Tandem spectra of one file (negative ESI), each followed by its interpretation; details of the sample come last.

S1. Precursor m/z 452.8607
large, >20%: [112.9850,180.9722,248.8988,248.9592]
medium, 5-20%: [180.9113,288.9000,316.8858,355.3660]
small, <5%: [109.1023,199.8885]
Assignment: Likely inorganic or metal-containing ion. The spectrum may be mixed. Eluted at 264 s. Collision energy 35.

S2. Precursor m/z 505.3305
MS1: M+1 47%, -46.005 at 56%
large, >20%: [459.3254 [C32H43O2- loss of CH2O2]]
medium, 5-20%: [182.8958,194.1086,208.9937,344.2783,387.2070,405.2799 [C28H37O2- loss of C5H8O2],456.2651]
Assignment: Composition C33H45O4-; not identified further. A better scan would help confirm this. Eluted at 261 s. Collision energy 35.

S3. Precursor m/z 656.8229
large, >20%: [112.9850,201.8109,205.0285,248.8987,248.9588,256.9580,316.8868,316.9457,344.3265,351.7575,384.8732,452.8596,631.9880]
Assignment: Likely inorganic or metal-containing ion. The spectrum may be mixed. Eluted at 264 s. Collision energy 35.

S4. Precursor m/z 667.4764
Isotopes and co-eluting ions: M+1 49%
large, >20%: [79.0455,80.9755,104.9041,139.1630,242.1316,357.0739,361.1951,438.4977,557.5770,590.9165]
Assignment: Best ion formula, uncertain: C38H67O9-. Another ion of the same compound would help confirm this. Much of the strong signal is not assigned to this ion. Eluted at 263 s. Collision energy 35.

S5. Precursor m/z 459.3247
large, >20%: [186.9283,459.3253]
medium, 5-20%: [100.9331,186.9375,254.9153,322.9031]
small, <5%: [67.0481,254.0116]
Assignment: Best ion formula, uncertain: C32H43O2-. Another ion of the same compound would help confirm this. The spectrum may be mixed. Eluted at 263 s. Collision energy 35.

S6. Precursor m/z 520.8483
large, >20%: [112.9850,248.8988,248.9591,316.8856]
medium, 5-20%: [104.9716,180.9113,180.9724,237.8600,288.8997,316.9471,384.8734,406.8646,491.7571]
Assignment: Likely inorganic or metal-containing ion. The spectrum may be mixed. Eluted at 265 s. Collision energy 35.

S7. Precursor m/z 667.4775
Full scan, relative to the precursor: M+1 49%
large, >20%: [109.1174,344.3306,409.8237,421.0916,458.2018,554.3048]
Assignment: Best ion formula, uncertain: C38H67O9-. Another ion of the same compound would help confirm this. Much of the strong signal is not assigned to this ion. Eluted at 266 s. Collision energy 35.

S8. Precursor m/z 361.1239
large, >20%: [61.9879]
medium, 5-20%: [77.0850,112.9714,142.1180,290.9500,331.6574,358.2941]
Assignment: Tentative formulas, best first: C18H21N2O4S- (50% of fragment height). Eluted at 262 s. Collision energy 35.

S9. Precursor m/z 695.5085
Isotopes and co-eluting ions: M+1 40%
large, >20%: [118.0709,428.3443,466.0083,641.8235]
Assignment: Best ion formula, uncertain: C38H70F3O7-. Another ion of the same compound would help confirm this. Much of the strong signal is not assigned to this ion. Eluted at 266 s. Collision energy 35.

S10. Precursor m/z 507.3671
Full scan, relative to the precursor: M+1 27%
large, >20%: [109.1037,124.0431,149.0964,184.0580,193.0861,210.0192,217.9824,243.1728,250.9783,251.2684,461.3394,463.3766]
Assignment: Composition C30H51O6-; not identified further. A better scan would help confirm this. Eluted at 264 s. Collision energy 35.

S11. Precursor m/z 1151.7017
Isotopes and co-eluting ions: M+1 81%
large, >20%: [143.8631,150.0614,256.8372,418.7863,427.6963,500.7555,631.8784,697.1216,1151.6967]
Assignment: Best ion formula, uncertain: C57H103N2O21-. A better scan would help confirm this. Much of the strong signal is not assigned to this ion. Eluted at 263 s. Collision energy 35.

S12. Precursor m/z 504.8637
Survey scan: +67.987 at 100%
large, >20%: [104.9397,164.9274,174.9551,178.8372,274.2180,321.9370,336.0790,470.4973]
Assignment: Likely inorganic or metal-containing ion. Eluted at 265 s. Collision energy 35.

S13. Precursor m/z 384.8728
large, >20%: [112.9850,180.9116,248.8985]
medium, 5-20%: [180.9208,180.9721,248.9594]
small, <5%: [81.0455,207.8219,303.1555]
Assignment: Likely inorganic or metal-containing ion. The spectrum may be mixed. Eluted at 263 s. Collision energy 35.

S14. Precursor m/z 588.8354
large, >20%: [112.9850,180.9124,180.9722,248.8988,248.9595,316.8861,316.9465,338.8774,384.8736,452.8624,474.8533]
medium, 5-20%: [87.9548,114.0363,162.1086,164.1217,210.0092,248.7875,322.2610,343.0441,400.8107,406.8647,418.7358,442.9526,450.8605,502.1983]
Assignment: Likely inorganic or metal-containing ion. The spectrum may be mixed. Eluted at 263 s. Collision energy 35.

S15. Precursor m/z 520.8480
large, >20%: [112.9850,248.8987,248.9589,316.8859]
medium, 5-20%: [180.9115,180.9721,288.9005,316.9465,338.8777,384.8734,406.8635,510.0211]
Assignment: Likely inorganic or metal-containing ion. The spectrum may be mixed. Eluted at 262 s. Collision energy 35.

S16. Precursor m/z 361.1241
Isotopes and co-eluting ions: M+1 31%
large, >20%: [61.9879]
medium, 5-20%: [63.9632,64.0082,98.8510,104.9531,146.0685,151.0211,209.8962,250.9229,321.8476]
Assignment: Tentative formulas, best first: C18H21N2O4S- (60% of fragment height). Eluted at 265 s. Collision energy 35.

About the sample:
Organism: Homo sapiens
Mass spectrometer: Obitrap ID-X Tribrid
Run details: clinical group: deceased body donor; method: HILIC, negative ESI, metabolomics; material: tibial bone; decomposition stage: Fresh; time: 2-10 days (fresh, pre-placement)
Project: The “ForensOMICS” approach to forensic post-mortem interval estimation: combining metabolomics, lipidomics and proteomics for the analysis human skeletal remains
